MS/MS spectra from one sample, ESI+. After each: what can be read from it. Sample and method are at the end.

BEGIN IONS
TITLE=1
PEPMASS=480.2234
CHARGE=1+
186.045 5
204.055 10
222.064 3
253.086 5 C16H13O3+
271.096 35 C16H15O4+
297.111 3
315.122 100 C18H19O5+
333.133 19 C18H21O6+
END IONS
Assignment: Ion formula probably C24H34NO9+. tR 1.9 min.

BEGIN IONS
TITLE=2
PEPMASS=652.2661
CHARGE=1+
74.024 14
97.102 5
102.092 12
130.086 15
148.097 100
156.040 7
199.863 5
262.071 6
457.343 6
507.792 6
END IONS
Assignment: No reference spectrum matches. Formula candidates: C32H43N3NaO8S+ (72% of fragment height). Fragments with one fitting formula: 148.097 C6H14NO3+, 130.086 C6H12NO2+, 102.092 C5H12NO+, 74.024 C2H4NO2+. tR 1.9 min.

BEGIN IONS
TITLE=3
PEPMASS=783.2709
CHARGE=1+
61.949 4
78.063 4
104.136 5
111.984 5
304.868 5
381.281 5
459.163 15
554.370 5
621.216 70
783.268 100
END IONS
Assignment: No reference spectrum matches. No confident formula. Mass differences fit C6H10O5 to 621.216, C12H20O10 to 459.163. tR 1.9 min.

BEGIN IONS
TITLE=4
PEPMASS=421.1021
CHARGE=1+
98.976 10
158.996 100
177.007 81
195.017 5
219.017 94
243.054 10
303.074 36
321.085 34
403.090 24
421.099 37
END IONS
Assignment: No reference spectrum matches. Formula candidates: C14H21N4O9S+ (87% of fragment height). Mass differences fit H2O to 403.090. tR 2.3 min.

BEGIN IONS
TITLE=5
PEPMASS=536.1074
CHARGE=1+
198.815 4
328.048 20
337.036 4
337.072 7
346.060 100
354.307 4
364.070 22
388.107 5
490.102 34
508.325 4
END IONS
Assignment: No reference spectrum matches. Formula candidates: C26H24ClNNaO8+ (68% of fragment height). Mass differences fit CH2O2 to 490.102. tR 2.7 min.

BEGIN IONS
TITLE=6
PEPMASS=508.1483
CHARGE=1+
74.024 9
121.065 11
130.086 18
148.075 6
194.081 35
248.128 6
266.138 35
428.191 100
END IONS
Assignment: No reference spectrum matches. Formula candidates: C20H30NO12S+ (88% of fragment height); C20H32NO10P2+ (88% of fragment height). Mass differences fit SO3 to 428.191. Fragments with one fitting formula: 130.086 C6H12NO2+, 121.065 C8H9O+, 74.024 C2H4NO2+. tR 3.1 min.

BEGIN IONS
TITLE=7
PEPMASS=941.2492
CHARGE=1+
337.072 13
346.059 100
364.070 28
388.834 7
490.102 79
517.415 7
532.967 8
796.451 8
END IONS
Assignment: Ion formula probably C39H50NaO25+. A better scan would help confirm this. tR 3.1 min.
Chance of each structure for C39H50O25 [M+Na]+: CC1OC(OCC2OC(Oc3c(-c4ccc(O)c(O)c4)oc4cc(OC5OC(CO)C(O)C(O)C5O)cc(O)c4c3=O)C(OC3OC(C)C(O)C(O)C3O)C(O)C2O)C(O)C(O)C1O, p=10%; something else, p=90%

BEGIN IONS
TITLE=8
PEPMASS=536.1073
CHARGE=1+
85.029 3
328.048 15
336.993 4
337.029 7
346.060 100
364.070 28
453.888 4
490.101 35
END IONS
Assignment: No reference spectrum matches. Formula candidates: C27H19N3NaO8+ (81% of fragment height). Mass differences fit CH2O2 to 490.101. tR 3.1 min.

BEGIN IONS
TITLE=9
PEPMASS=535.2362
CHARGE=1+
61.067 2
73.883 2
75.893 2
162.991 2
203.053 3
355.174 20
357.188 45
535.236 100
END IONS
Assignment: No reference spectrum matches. Formula candidates: C22H40NaO13+ (70% of fragment height). Mass differences fit C6H12O6 to 355.174. tR 3.3 min.

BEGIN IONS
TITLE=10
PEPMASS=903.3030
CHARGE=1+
137.023 11 C7H5O3+
137.060 5 C8H9O2+
154.086 20 C8H12NO2+
290.102 100 C15H16NO5+
END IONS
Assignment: Ion formula probably C42H51N2O20+. tR 3.6 min.
Chance of each structure for C21H25NO10 [2M+H]+: O=C(NCCc1ccc(O)c(O)c1)c1cc(O)ccc1OC1OC(CO)C(O)C(O)C1O (in silico), p=10%; O=C(NCCc1ccc(OC2OC(CO)C(O)C(O)C2O)c(O)c1)c1ccc(O)c(O)c1 (in silico), p=4%; something else, p=86%

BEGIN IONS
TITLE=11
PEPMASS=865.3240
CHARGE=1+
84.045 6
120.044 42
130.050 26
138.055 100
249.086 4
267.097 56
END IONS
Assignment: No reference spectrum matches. No confident formula. Fragments with one fitting formula: 130.050 C5H8NO3+, 84.045 C4H6NO+. tR 3.8 min.

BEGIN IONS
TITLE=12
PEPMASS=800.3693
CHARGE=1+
74.024 15 C2H4NO2+
130.086 47 C6H12NO2+
202.144 100 C10H20NO3+
END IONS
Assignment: Ion formula probably C36H59NNaO17+. Another ion of the same compound would help confirm this. tR 3.8 min.

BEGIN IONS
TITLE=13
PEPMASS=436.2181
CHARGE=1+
85.029 45 C4H5O2+
97.029 27 C5H5O2+
105.019 48 C3H5O4+
121.065 29 C8H9O+
127.039 77 C6H7O3+
138.091 43
145.050 46 C6H9O4+
153.127 27 C10H17O+
231.049 22 C9H11O7+
274.107 100
END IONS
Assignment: Composition C19H34NO10+; not identified further. tR 3.8 min.

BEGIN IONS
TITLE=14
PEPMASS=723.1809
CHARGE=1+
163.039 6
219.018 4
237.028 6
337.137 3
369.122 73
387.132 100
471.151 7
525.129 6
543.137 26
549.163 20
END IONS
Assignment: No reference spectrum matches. Formula candidates: C34H37NaO14P+ (94% of fragment height). tR 4.2 min.

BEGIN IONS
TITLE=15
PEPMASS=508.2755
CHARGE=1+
115.039 4 C5H7O3+
123.117 58 C9H15+
133.049 5 C5H9O4+
151.112 12 C10H15O+
165.091 4
166.094 4
169.122 100 C10H17O2+
331.176 4 C16H27O7+
508.275 44 C23H42NO11+ precursor
END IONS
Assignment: Ion formula probably C23H42NO11+. A better scan would help confirm this. tR 4.3 min.

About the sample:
Organism: Peperomia obtusifolia
Acquired on: Orbitrap Fusion
Sample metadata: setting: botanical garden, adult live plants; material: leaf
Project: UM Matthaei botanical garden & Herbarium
